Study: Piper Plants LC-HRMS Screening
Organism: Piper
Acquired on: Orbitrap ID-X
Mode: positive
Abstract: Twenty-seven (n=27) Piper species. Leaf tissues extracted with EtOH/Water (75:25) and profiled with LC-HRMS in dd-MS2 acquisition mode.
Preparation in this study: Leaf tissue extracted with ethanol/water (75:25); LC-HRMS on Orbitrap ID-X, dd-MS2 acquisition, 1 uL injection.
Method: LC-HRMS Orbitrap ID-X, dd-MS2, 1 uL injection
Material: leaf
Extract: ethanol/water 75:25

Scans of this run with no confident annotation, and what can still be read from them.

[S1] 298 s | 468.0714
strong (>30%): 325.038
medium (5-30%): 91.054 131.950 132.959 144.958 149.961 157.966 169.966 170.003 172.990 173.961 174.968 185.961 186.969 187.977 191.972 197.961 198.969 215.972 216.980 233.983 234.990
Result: Likely inorganic or metal-containing ion. Confidence 0.80.

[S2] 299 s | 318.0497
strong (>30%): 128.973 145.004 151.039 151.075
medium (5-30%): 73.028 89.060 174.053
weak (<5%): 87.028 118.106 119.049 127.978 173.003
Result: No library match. Formula: undetermined. Low-mass fragments fit 89.060 C4H9O2+, 73.028 C3H5O2+.

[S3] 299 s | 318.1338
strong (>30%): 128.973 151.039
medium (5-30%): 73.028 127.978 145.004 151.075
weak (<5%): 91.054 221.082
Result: Ion formula probably C17H20NO5+. Some main peaks are unassigned, so the spectrum may be mixed.

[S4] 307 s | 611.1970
strong (>30%): 135.044 [C8H7O2+]
medium (5-30%): 177.055 [C10H9O3+] 205.052 261.039 [C13H9O6+] 275.055 [C14H11O6+] 287.056 305.064 [C15H13O7+] 315.053 327.088 329.067 339.084 341.067 351.088 359.077 371.074 393.094 407.103 [C12H23O15+] 419.115
weak (<5%): 217.049 [C12H9O4+] 219.029 [C11H7O5+] 309.080 389.094
Result: Ion formula probably C28H35O15+. Confidence 0.89.

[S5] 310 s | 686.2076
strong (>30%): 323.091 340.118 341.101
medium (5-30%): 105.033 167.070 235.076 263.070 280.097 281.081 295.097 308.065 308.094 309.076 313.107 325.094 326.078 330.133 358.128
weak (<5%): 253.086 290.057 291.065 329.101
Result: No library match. Tentative formulas, best first: C33H36NO15+ 0.52. If C33H36NO15+: fragments: 358.128 C19H20NO6+, 341.101 C19H17O6+, 340.118 C19H18NO5+, 330.133 C18H20NO5+, 323.091 C19H15O5+, 313.107 C18H17O5+, 309.076 C18H13O5+, 295.097 C18H15O4+, 291.065 C18H11O4+, 281.081 C17H13O4+, 280.097 C17H14NO3+, 263.070 C17H11O3+, 253.086 C16H13O3+, 235.076 C16H11O2+, 167.070 C9H11O3+, 105.033 C7H5O+.

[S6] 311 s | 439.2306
strong (>30%): 89.060 [C4H9O2+] 203.053 [C6H12NaO6+] 259.167 [C15H24NaO2+]
medium (5-30%): 87.044 [C4H7O2+] 133.086 [C6H13O3+] 241.156 [C15H22NaO+] 439.230 [precursor]
weak (<5%): 384.200
Result: Ion formula probably C21H36NaO8+. Confidence 0.82.

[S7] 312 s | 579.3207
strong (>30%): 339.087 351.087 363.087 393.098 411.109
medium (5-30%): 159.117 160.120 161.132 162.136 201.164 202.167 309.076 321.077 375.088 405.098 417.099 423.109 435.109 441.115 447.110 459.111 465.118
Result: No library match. Formula: undetermined. Low-mass fragments fit 161.132 C12H17+, 159.117 C12H15+.

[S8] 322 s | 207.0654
strong (>30%): 91.054 [C7H7+ benzyl/tropylium] 115.964 119.049 [C8H7O+ loss of C3H4O3]
medium (5-30%): 65.038 [C5H5+] 67.054 [C5H7+] 79.054 [C6H7+] 93.070 [C7H9+] 95.049 [C6H7O+] 97.954 98.961 116.972 118.041 123.081 [C8H11O+ loss of C3O3] 135.043 [C8H7O2+ loss of C3H4O2] 136.052 147.044 [C9H7O2+ coumaroyl acylium] 149.023 [C8H5O3+ loss of C3H6O]
weak (<5%): 67.949 95.086 163.039 [C9H7O3+ caffeoyl acylium]
Result: [M+H-H2O]+ of C11H12O5, probably Sinapic acid, COc1cc(C=CC(=O)O)cc(OC)c1O. Class: Cinnamic acids and derivatives. Confidence 0.90.
Possible structures for C11H12O5 [M+H-H2O]+ (probability): Sinapic acid, COc1cc(C=CC(=O)O)cc(OC)c1O: 90% | other: 10%

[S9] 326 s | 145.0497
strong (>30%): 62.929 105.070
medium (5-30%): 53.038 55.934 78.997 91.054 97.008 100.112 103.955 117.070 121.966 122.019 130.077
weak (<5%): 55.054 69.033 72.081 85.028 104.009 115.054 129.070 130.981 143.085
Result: Ion formula probably C6H9O4+. Possibly formed in the source. Some main peaks are unassigned, so the spectrum may be mixed.

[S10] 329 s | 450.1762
strong (>30%): 105.033 [C7H5O+] 123.044 [C7H7O2+]
medium (5-30%): 86.060 95.049 [C6H7O+] 104.070
weak (<5%): 87.044 164.060 165.054 277.293
Result: Ion formula probably C22H28NO9+. Confidence 0.71.

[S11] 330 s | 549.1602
strong (>30%): 271.061 [C15H11O5+] 339.087 [C19H15O6+] 351.086 [C20H15O6+] 363.087 393.098 405.098 [C23H17O7+] 423.109 447.108 [C25H19O8+]
medium (5-30%): 309.077 [C18H13O5+] 321.077 375.087 377.099 381.099 387.087 [C23H15O6+] 411.109 417.098 [C24H17O7+] 429.100 441.113 459.108 [C26H19O8+ loss of H10O5] 465.118 [C25H21O9+ loss of CH8O4] 477.120 495.129 [C26H23O10+ loss of 3 H2O]
Result: The ion is C26H29O13+. Class: Flavonoids. Confidence 1.00.

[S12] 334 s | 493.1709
strong (>30%): 151.039 [C8H7O3+]
medium (5-30%): 137.060 [C8H9O2+] 153.054 [C8H9O3+] 167.070 [C9H11O3+] 175.076 [C11H11O2+] 191.070 [C11H11O3+] 203.070 [C12H11O3+] 209.082 217.086 [C13H13O3+] 218.094 235.097 [C13H15O4+] 255.086 [C12H15O6+] 331.081 [C17H15O7+] 355.118 [C20H19O6+]
weak (<5%): 113.029 143.048 [C10H7O+] 165.054 166.063 207.102 [C12H15O3+] 270.316 281.831 307.097
Result: Ion formula probably C24H29O11+. Confidence 0.75.

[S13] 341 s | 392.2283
strong (>30%): 93.070 [C7H9+] 135.118 [C10H15+]
medium (5-30%): 69.034 [C4H5O+] 79.055 [C6H7+] 83.049 [C5H7O+] 85.029 [C4H5O2+] 97.029 [C5H5O2+] 107.050 [C7H7O+] 107.086 [C8H11+] 121.065 [C8H9O+] 125.060 [C7H9O2+] 133.102 [C10H13+] 139.076 [C8H11O2+] 149.024 149.133 150.028 177.129 195.139
weak (<5%): 69.070 127.040 153.091 159.117
Result: Ion formula probably C18H34NO8+. The call may need more than this one scan. Confidence 0.65.

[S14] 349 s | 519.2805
strong (>30%): 85.028 [C4H5O2+] 99.044 [C5H7O2+] 103.039 [C4H7O3+] 127.039 [C6H7O3+]
medium (5-30%): 82.066 86.032 86.088 97.028 [C5H5O2+] 98.032 100.048 104.042 109.028 [C6H5O2+] 110.032 121.101 [C9H13+] 128.042 145.050 [C6H9O4+] 146.053 154.062 169.050 [C8H9O4+] 177.164 [C13H21+] 196.104 304.126
Result: Ion formula probably C25H43O11+. Confidence 0.85.

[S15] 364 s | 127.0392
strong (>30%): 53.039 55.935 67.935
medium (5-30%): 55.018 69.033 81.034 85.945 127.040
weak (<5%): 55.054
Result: The ion is C6H7O3+. Some main peaks are unassigned, so the spectrum may be mixed.

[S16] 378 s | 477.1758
strong (>30%): 137.060 [C8H9O2+] 151.039 [C8H7O3+] 175.076 [C11H11O2+] 191.070 [C11H11O3+] 203.071 [C12H11O3+]
medium (5-30%): 81.033 [C5H5O+] 85.028 [C4H5O2+] 127.039 [C6H7O3+] 131.049 [C9H7O+] 151.075 [C9H11O2+] 153.128 [C10H17O+] 163.075 [C10H11O2+] 167.071 [C9H11O3+] 181.050 [C9H9O4+] 187.076 [C12H11O2+] 189.091 [C12H13O2+] 209.082 217.086 [C13H13O3+] 247.097 [C14H15O4+] 259.097 [C15H15O4+] 299.092 [C17H15O5+] 305.105
Result: Ion formula probably C24H29O10+. Confidence 0.80.

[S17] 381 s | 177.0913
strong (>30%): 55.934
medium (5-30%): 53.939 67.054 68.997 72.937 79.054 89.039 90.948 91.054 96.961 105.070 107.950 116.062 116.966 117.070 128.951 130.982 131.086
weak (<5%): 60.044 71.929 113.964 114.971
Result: The ion is C11H13O2+. This ion alone may not settle the call. Some main peaks are unassigned, so the spectrum may be mixed.

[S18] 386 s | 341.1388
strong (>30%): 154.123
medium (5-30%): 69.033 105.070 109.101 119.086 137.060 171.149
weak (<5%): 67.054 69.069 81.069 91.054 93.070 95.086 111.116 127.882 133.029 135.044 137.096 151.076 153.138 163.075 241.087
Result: The ion is C20H21O5+. A better scan would help confirm this. Some main peaks are unassigned, so the spectrum may be mixed.

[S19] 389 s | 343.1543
strong (>30%): 147.044 [C9H7O2+] 151.075 [C9H11O2+]
medium (5-30%): 119.049 [C8H7O+] 137.060 [C8H9O2+] 178.063 179.071 [C10H11O3+] 191.071 [C11H11O3+] 191.107 [C12H15O2+]
weak (<5%): 77.111 91.054 [C7H7+] 123.022 219.181
Result: C20H23O5+; most likely C20H22O5 as [M+H]+. No structure assigned. Confidence 0.71.
Possible structures for C20H22O5 [M+H]+ (probability): C=CCC12C=C(OC)C(=O)C(C1=O)C(c1ccc(O)c(OC)c1)C2C: 13% | C=CCc1cc(OC)c2c(c1)OC(c1ccc(O)c(OC)c1)C(C)O2: 13% | C=CCC12C=C(OC)C(=O)C=C1OC(c1ccc(O)c(OC)c1)C2C (in silico): 6% | other: 68%

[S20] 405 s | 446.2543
strong (>30%): 201.164 [C15H21+] 219.175 [C15H23O+]
medium (5-30%): 105.070 [C8H9+] 107.086 [C8H11+] 119.086 [C9H11+] 145.101 [C11H13+] 159.117 [C12H15+] 161.132 [C12H17+] 192.065 [C10H10NO3+] 203.180 [C15H23+] 210.077 [C10H12NO4+]
weak (<5%): 74.097 81.070 [C6H9+] 95.085 121.100 131.085 [C10H11+] 133.101 173.133 [C13H17+] 180.030 [C8H6NO4+] 190.050 263.005 264.754
Result: Ion formula probably C25H36NO6+. Confidence 0.75.

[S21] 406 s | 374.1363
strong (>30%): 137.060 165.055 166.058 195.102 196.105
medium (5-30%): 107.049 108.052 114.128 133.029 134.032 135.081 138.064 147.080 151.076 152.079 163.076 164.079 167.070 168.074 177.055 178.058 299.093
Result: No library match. Formula: undetermined. Low-mass fragments fit 167.070 C9H11O3+, 151.076 C9H11O2+, 137.060 C8H9O2+, 135.081 C9H11O+, 114.128 C7H16N+, 107.049 C7H7O+.

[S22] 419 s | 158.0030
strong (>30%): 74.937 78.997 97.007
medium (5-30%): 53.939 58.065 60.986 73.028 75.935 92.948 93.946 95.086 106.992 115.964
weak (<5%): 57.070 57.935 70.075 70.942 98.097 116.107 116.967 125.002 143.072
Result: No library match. Formula: undetermined.
